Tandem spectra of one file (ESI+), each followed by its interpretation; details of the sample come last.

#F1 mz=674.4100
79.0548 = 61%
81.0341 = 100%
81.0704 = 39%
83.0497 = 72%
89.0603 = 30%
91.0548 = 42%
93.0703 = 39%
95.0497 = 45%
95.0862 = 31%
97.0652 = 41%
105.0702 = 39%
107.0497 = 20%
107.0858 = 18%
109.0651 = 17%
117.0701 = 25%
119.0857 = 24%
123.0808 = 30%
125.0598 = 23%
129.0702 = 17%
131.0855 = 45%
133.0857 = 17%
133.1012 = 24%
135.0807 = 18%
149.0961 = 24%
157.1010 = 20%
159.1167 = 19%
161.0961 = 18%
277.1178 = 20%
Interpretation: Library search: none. No formula scored well. By mass alone: 159.1167 C12H15+, 157.1010 C12H13+, 149.0961 C10H13O+, 135.0807 C9H11O+, 133.1012 C10H13+, 133.0857 C6H13O3+, 131.0855 C10H11+, 129.0702 C10H9+, 125.0598 C7H9O2+, 123.0808 C8H11O+, 119.0857 C9H11+, 117.0701 C9H9+, 109.0651 C7H9O+, 107.0858 C8H11+, 107.0497 C7H7O+, 105.0702 C8H9+, 97.0652 C6H9O+, 95.0497 C6H7O+, 93.0703 C7H9+, 91.0548 C7H7+, 89.0603 C4H9O2+, 83.0497 C5H7O+, 81.0704 C6H9+, 81.0341 C5H5O+, 79.0548 C6H7+. Commonly read as 133.0857 (polyethylene glycol unit), 91.0548 (benzyl or tropylium), 89.0603 (polyethylene glycol unit), though other structures fit. Retention 230 s.

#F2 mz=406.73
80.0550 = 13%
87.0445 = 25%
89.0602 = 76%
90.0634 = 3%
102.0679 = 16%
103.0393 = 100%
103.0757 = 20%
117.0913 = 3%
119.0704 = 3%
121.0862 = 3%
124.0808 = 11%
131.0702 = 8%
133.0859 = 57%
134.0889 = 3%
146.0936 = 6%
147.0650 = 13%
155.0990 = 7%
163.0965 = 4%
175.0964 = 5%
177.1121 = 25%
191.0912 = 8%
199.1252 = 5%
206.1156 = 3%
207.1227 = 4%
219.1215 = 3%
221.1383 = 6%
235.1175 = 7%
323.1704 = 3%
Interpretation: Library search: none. No formula scored well. By mass alone: 133.0859 C6H13O3+, 131.0702 C6H11O3+, 103.0757 C5H11O2+, 103.0393 C4H7O3+, 89.0602 C4H9O2+, 87.0445 C4H7O2+. Commonly read as 133.0859 (polyethylene glycol unit), 89.0602 (polyethylene glycol unit), though other structures fit. Retention 222 s.

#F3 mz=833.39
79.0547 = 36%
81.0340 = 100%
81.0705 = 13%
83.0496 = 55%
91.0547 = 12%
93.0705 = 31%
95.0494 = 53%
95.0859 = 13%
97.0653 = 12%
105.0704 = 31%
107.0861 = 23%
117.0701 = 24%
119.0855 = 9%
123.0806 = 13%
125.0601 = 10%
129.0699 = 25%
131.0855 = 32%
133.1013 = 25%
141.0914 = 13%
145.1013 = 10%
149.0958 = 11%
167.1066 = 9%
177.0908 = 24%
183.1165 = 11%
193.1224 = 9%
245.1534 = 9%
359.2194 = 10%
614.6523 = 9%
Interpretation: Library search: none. No formula scored well. By mass alone: 149.0958 C10H13O+, 145.1013 C11H13+, 141.0914 C8H13O2+, 133.1013 C10H13+, 131.0855 C10H11+, 129.0699 C10H9+, 125.0601 C7H9O2+, 123.0806 C8H11O+, 119.0855 C9H11+, 117.0701 C9H9+, 107.0861 C8H11+, 105.0704 C8H9+, 97.0653 C6H9O+, 95.0859 C7H11+, 95.0494 C6H7O+, 93.0705 C7H9+, 91.0547 C7H7+, 83.0496 C5H7O+, 81.0705 C6H9+, 81.0340 C5H5O+, 79.0547 C6H7+. Retention 225 s.

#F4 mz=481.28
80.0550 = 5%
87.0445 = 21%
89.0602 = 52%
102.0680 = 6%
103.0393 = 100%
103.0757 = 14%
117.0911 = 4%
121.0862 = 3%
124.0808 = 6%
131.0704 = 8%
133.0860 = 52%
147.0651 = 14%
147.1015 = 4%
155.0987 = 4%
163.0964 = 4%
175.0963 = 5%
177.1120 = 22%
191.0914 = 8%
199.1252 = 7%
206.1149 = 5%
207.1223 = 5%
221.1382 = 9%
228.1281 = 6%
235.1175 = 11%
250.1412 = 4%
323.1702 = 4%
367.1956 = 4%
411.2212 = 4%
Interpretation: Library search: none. No formula scored well. By mass alone: 133.0860 C6H13O3+, 131.0704 C6H11O3+, 103.0757 C5H11O2+, 103.0393 C4H7O3+, 89.0602 C4H9O2+, 87.0445 C4H7O2+. Commonly read as 133.0860 (polyethylene glycol unit), 89.0602 (polyethylene glycol unit), though other structures fit. Retention 232 s.

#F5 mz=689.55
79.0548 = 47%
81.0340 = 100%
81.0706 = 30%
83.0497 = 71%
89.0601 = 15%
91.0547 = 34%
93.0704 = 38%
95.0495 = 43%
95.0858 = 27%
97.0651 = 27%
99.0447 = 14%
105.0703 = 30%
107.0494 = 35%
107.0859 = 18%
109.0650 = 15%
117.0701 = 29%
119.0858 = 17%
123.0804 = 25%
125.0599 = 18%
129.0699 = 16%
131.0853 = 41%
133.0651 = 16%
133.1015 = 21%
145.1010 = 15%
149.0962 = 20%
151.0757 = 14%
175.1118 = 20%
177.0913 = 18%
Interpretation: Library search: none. No formula scored well. By mass alone: 151.0757 C9H11O2+, 149.0962 C10H13O+, 145.1010 C11H13+, 133.1015 C10H13+, 131.0853 C10H11+, 129.0699 C10H9+, 125.0599 C7H9O2+, 123.0804 C8H11O+, 119.0858 C9H11+, 117.0701 C9H9+, 109.0650 C7H9O+, 107.0859 C8H11+, 107.0494 C7H7O+, 105.0703 C8H9+, 97.0651 C6H9O+, 95.0858 C7H11+, 95.0495 C6H7O+, 93.0704 C7H9+, 91.0547 C7H7+, 89.0601 C4H9O2+, 83.0497 C5H7O+, 81.0340 C5H5O+, 79.0548 C6H7+. Commonly read as 91.0547 (benzyl or tropylium), though other structures fit. Retention 231 s.

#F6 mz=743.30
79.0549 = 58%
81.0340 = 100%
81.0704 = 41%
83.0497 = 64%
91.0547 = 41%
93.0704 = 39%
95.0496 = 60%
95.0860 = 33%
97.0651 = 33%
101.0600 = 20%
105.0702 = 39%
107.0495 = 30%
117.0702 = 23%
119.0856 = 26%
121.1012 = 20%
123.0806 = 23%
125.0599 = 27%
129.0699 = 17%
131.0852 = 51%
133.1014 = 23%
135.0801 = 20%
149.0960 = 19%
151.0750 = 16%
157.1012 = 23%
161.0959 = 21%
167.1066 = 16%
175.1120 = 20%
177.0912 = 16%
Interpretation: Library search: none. No formula scored well. By mass alone: 157.1012 C12H13+, 149.0960 C10H13O+, 133.1014 C10H13+, 131.0852 C10H11+, 129.0699 C10H9+, 125.0599 C7H9O2+, 123.0806 C8H11O+, 121.1012 C9H13+, 119.0856 C9H11+, 117.0702 C9H9+, 107.0495 C7H7O+, 105.0702 C8H9+, 101.0600 C5H9O2+, 97.0651 C6H9O+, 95.0860 C7H11+, 95.0496 C6H7O+, 93.0704 C7H9+, 91.0547 C7H7+, 83.0497 C5H7O+, 81.0704 C6H9+, 81.0340 C5H5O+, 79.0549 C6H7+. Commonly read as 91.0547 (benzyl or tropylium), though other structures fit. Retention 231 s.

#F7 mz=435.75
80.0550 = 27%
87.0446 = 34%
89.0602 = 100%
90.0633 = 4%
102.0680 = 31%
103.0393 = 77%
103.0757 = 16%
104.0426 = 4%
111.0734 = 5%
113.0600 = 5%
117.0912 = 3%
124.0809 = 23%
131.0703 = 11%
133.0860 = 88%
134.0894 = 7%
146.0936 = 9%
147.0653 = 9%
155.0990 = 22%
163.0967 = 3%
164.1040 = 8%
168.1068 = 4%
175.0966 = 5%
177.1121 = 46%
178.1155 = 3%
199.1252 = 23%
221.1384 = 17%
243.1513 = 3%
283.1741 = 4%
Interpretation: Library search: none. No formula scored well. By mass alone: 147.0653 C6H11O4+, 133.0860 C6H13O3+, 131.0703 C6H11O3+, 113.0600 C6H9O2+, 103.0757 C5H11O2+, 103.0393 C4H7O3+, 89.0602 C4H9O2+, 87.0446 C4H7O2+. Commonly read as 133.0860 (polyethylene glycol unit), 89.0602 (polyethylene glycol unit), though other structures fit. Retention 228 s.

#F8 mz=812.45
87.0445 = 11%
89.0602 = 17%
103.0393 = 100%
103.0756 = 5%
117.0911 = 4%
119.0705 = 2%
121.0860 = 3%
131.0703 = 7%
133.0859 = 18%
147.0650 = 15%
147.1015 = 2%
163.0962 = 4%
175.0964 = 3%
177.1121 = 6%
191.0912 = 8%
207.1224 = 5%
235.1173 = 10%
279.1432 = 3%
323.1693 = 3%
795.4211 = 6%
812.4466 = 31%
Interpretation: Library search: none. No formula scored well. By mass alone: 133.0859 C6H13O3+, 131.0703 C6H11O3+, 103.0393 C4H7O3+, 89.0602 C4H9O2+, 87.0445 C4H7O2+. Commonly read as 133.0859 (polyethylene glycol unit), 89.0602 (polyethylene glycol unit), though other structures fit. Retention 223 s.

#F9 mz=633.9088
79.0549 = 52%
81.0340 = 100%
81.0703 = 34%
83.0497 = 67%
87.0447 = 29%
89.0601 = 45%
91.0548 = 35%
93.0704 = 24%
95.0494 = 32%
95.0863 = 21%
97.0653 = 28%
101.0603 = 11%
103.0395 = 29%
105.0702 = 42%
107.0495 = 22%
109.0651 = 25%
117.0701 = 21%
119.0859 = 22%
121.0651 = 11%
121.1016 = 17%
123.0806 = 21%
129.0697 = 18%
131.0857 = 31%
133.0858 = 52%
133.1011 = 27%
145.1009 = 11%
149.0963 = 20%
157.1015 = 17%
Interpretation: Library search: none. No formula scored well. By mass alone: 157.1015 C12H13+, 149.0963 C10H13O+, 145.1009 C11H13+, 133.1011 C10H13+, 133.0858 C6H13O3+, 131.0857 C10H11+, 129.0697 C10H9+, 123.0806 C8H11O+, 121.1016 C9H13+, 121.0651 C8H9O+, 119.0859 C9H11+, 117.0701 C9H9+, 109.0651 C7H9O+, 107.0495 C7H7O+, 105.0702 C8H9+, 103.0395 C4H7O3+, 101.0603 C5H9O2+, 97.0653 C6H9O+, 95.0494 C6H7O+, 93.0704 C7H9+, 91.0548 C7H7+, 89.0601 C4H9O2+, 83.0497 C5H7O+, 81.0703 C6H9+, 81.0340 C5H5O+. Commonly read as 133.0858 (polyethylene glycol unit), 91.0548 (benzyl or tropylium), 89.0601 (polyethylene glycol unit), though other structures fit. Retention 233 s.

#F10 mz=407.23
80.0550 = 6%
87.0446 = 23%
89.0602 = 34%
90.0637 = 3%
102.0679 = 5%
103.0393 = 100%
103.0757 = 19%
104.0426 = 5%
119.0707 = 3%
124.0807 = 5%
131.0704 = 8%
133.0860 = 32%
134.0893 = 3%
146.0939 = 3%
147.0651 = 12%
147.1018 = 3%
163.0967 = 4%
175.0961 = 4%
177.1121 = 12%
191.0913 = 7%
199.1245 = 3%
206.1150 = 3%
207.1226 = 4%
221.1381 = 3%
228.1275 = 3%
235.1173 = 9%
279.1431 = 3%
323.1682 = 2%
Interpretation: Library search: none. No formula scored well. By mass alone: 133.0860 C6H13O3+, 131.0704 C6H11O3+, 103.0757 C5H11O2+, 103.0393 C4H7O3+, 89.0602 C4H9O2+, 87.0446 C4H7O2+. Commonly read as 133.0860 (polyethylene glycol unit), 89.0602 (polyethylene glycol unit), though other structures fit. Retention 223 s.

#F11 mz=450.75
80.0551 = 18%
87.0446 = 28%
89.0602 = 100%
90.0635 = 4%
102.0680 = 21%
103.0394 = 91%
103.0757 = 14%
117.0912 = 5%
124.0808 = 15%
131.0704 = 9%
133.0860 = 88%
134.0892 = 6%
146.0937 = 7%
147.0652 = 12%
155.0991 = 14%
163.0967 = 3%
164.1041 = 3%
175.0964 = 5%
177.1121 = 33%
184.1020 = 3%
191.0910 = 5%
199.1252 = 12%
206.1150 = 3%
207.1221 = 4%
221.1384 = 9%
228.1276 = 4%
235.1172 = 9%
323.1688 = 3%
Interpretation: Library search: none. No formula scored well. By mass alone: 147.0652 C6H11O4+, 133.0860 C6H13O3+, 131.0704 C6H11O3+, 103.0757 C5H11O2+, 103.0394 C4H7O3+, 89.0602 C4H9O2+, 87.0446 C4H7O2+. Commonly read as 133.0860 (polyethylene glycol unit), 89.0602 (polyethylene glycol unit), though other structures fit. Retention 228 s.

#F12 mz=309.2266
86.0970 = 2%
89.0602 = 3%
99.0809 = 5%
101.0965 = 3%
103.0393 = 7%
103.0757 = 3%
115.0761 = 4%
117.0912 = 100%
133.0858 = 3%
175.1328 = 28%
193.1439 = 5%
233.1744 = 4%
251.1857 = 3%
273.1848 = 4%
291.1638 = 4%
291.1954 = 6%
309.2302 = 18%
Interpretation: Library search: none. No formula scored well. By mass alone: 117.0912 C6H13O2+, 103.0393 C4H7O3+, 99.0809 C6H11O+. Retention 233 s.

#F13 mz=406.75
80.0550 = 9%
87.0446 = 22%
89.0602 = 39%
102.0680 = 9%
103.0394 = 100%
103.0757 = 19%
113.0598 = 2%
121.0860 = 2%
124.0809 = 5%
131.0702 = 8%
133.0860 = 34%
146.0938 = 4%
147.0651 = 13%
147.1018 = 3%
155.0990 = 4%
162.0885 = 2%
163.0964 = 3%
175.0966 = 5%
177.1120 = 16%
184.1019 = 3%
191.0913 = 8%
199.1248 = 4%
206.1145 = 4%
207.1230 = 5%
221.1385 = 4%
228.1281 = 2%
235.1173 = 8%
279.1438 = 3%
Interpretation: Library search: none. No formula scored well. By mass alone: 133.0860 C6H13O3+, 131.0702 C6H11O3+, 103.0757 C5H11O2+, 103.0394 C4H7O3+, 89.0602 C4H9O2+, 87.0446 C4H7O2+. Commonly read as 133.0860 (polyethylene glycol unit), 89.0602 (polyethylene glycol unit), though other structures fit. Retention 224 s.

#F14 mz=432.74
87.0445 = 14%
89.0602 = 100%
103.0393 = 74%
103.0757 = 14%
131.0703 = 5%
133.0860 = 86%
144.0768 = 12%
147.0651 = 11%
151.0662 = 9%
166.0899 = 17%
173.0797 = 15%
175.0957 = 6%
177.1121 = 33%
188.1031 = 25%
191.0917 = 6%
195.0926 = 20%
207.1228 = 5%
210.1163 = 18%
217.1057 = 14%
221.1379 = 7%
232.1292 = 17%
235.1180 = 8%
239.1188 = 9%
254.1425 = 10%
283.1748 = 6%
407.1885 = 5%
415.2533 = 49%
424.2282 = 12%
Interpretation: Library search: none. No formula scored well. By mass alone: 144.0768 C5H10N3O2+, 133.0860 C6H13O3+, 131.0703 C6H11O3+, 103.0757 C5H11O2+, 103.0393 C4H7O3+, 89.0602 C4H9O2+, 87.0445 C4H7O2+. Commonly read as 133.0860 (polyethylene glycol unit), 89.0602 (polyethylene glycol unit), though other structures fit. Retention 225 s.

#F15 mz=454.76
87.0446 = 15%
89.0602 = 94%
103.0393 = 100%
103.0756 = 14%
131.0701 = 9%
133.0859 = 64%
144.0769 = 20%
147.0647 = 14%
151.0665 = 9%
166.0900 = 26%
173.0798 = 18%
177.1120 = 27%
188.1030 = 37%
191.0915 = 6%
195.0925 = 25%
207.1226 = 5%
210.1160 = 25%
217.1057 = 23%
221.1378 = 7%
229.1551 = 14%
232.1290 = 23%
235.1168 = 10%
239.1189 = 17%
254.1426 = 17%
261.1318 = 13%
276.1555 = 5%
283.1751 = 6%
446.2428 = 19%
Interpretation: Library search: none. No formula scored well. By mass alone: 144.0769 C5H10N3O2+, 133.0859 C6H13O3+, 131.0701 C6H11O3+, 103.0756 C5H11O2+, 103.0393 C4H7O3+, 89.0602 C4H9O2+, 87.0446 C4H7O2+. Commonly read as 133.0859 (polyethylene glycol unit), 89.0602 (polyethylene glycol unit), though other structures fit. Retention 227 s.

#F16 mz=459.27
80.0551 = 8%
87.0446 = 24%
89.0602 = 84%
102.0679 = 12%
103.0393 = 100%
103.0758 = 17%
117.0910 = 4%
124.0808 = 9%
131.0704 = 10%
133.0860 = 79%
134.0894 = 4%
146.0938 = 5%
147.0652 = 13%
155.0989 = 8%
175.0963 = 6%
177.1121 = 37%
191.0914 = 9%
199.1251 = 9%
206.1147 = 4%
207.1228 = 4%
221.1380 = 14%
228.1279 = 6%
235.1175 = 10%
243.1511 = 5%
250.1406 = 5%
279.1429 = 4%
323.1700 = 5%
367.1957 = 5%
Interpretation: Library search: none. No formula scored well. By mass alone: 147.0652 C6H11O4+, 133.0860 C6H13O3+, 131.0704 C6H11O3+, 103.0758 C5H11O2+, 103.0393 C4H7O3+, 89.0602 C4H9O2+, 87.0446 C4H7O2+. Commonly read as 133.0860 (polyethylene glycol unit), 89.0602 (polyethylene glycol unit), though other structures fit. Retention 228 s.

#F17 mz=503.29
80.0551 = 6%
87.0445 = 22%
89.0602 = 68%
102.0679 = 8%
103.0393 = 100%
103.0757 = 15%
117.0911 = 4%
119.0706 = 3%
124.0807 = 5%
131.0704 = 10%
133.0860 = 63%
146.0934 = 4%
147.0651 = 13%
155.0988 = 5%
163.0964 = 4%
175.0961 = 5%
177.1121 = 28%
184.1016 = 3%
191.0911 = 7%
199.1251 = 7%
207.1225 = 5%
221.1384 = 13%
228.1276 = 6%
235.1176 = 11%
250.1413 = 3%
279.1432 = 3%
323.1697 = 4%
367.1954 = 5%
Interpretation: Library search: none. No formula scored well. By mass alone: 147.0651 C6H11O4+, 133.0860 C6H13O3+, 131.0704 C6H11O3+, 103.0757 C5H11O2+, 103.0393 C4H7O3+, 89.0602 C4H9O2+, 87.0445 C4H7O2+. Commonly read as 133.0860 (polyethylene glycol unit), 89.0602 (polyethylene glycol unit), though other structures fit. Retention 234 s.

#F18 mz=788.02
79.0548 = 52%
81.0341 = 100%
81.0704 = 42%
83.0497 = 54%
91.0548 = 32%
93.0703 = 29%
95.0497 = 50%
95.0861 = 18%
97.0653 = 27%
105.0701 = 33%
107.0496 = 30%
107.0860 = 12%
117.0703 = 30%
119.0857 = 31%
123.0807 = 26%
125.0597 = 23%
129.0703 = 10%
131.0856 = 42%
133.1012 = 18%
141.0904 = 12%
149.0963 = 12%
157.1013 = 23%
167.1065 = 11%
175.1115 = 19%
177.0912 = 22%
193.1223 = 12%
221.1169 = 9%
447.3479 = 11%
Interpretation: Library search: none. No formula scored well. By mass alone: 157.1013 C12H13+, 149.0963 C10H13O+, 133.1012 C10H13+, 131.0856 C10H11+, 129.0703 C10H9+, 125.0597 C7H9O2+, 123.0807 C8H11O+, 119.0857 C9H11+, 117.0703 C9H9+, 107.0860 C8H11+, 107.0496 C7H7O+, 105.0701 C8H9+, 97.0653 C6H9O+, 95.0861 C7H11+, 95.0497 C6H7O+, 93.0703 C7H9+, 91.0548 C7H7+, 83.0497 C5H7O+, 81.0704 C6H9+, 81.0341 C5H5O+, 79.0548 C6H7+. Commonly read as 91.0548 (benzyl or tropylium), though other structures fit. Retention 228 s.

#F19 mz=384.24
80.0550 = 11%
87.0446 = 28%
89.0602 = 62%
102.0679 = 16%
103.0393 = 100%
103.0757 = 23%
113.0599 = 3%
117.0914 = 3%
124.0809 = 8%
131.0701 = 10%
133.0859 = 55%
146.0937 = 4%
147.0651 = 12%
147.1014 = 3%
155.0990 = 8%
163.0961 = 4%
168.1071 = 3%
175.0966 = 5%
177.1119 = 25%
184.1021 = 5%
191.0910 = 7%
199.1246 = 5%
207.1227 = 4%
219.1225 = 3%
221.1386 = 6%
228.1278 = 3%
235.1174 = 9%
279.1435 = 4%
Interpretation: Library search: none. No formula scored well. By mass alone: 133.0859 C6H13O3+, 131.0701 C6H11O3+, 103.0757 C5H11O2+, 103.0393 C4H7O3+, 89.0602 C4H9O2+, 87.0446 C4H7O2+. Commonly read as 133.0859 (polyethylene glycol unit), 89.0602 (polyethylene glycol unit), though other structures fit. Retention 223 s.

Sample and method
Organism: Homo sapiens
Mass spectrometer: Q Exactive
Sample metadata: material: feces; method: Q Exactive
Dataset: AMG SeedGrant
